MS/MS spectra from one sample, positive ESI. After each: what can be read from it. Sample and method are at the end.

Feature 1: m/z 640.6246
252.269 311 C17H34N+
253.271 65
264.268 999 C18H34N+
265.271 247
282.279 345 C18H36NO+
283.281 67
300.291 336
318.302 79
340.357 144 C22H46NO+
602.588 60
604.604 140 C40H78NO2+
605.606 46
621.600 55
622.612 445 C40H80NO3+
623.611 179
624.632 51
640.628 52 C40H82NO4+ precursor
Annotation: Likely formula C40H81NO4 ([M+H]+, ion C40H82NO4+). Class: Sphingolipids. (p = 0.93). Retention 667 s.

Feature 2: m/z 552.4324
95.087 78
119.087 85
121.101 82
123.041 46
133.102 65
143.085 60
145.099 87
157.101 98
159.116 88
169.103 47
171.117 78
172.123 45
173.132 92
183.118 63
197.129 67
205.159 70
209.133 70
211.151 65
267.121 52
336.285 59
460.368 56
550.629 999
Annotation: Low-mass fragments fit 171.117 C13H15+, 157.101 C12H13+, 133.102 C10H13+, 121.101 C9H13+. No formula scored well. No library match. Retention 675 s.

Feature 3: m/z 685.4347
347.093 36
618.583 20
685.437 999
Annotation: Ion formula C42H63NaO4P+; adduct and structure open. Another ion of the same compound would help confirm this. Retention 691 s.

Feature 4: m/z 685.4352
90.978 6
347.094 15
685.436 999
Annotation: Ion formula C42H63NaO4P+; adduct and structure open. Another ion of the same compound would help confirm this. Retention 692 s.

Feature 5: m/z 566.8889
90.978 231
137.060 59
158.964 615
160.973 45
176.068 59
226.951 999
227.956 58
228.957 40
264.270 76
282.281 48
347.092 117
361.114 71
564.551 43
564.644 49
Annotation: Reads as inorganic or metal-containing ion. (p = 0.80). Retention 723 s.

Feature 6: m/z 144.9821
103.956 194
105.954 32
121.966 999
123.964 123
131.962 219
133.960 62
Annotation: Reads as inorganic or metal-containing ion. (p = 0.80). Retention 741 s.

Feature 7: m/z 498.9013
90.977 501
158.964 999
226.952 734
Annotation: Likely salt cluster ion: C7H3O10F6Na6+. (p = 0.96). Retention 747 s.

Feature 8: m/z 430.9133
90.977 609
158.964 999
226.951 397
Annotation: Likely salt cluster ion: C6H6O12Na7+. (p = 0.84). Retention 748 s.

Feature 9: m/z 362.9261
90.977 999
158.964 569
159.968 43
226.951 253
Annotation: Likely salt cluster ion: C5H5O10Na6+. (p = 0.94). Retention 748 s.

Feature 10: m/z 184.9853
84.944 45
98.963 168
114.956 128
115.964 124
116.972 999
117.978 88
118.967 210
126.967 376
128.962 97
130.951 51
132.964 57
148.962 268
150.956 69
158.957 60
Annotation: Reads as inorganic or metal-containing ion. (p = 0.80). Retention 753 s.

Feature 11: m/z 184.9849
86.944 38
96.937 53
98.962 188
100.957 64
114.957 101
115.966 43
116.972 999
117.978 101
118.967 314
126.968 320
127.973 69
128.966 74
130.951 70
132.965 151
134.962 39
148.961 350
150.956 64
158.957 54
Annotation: Reads as inorganic or metal-containing ion. (p = 0.80). Retention 755 s.

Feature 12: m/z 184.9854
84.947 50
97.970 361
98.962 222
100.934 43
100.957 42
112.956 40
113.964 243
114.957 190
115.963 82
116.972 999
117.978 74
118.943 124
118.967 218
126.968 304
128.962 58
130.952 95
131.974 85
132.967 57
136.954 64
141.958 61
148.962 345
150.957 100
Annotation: Reads as inorganic or metal-containing ion. (p = 0.80). Retention 770 s.

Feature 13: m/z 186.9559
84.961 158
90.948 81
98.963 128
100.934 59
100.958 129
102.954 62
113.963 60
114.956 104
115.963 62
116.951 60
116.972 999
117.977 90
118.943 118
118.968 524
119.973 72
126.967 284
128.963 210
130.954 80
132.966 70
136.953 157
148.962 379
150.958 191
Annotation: Reads as inorganic or metal-containing ion. (p = 0.80). Retention 787 s.

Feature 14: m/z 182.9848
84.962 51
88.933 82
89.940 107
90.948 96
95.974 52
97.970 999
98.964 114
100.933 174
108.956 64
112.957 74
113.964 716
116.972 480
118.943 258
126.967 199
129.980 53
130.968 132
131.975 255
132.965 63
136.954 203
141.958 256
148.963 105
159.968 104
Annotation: Reads as inorganic or metal-containing ion. (p = 0.80). Retention 787 s.

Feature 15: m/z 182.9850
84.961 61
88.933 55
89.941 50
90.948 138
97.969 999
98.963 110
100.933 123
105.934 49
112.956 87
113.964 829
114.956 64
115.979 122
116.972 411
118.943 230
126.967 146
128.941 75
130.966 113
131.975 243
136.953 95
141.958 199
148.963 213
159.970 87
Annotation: Reads as inorganic or metal-containing ion. (p = 0.80). Retention 789 s.

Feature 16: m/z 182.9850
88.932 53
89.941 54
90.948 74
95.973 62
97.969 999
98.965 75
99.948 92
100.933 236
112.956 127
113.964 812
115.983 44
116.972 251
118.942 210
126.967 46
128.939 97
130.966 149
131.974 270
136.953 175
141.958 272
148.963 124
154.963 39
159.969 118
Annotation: Reads as inorganic or metal-containing ion. (p = 0.80). Retention 819 s.

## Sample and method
Species: Kyphosus hawaiiensis
MS platform: maXis
Preparation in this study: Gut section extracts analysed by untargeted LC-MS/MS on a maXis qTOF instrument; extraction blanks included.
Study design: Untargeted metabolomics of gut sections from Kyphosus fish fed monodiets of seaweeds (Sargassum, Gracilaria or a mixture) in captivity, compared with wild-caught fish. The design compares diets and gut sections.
Run details: treatment: mixed Sargassum and Gracilaria diet; setting: farmed; material: gut (foregut or midgut)
Title: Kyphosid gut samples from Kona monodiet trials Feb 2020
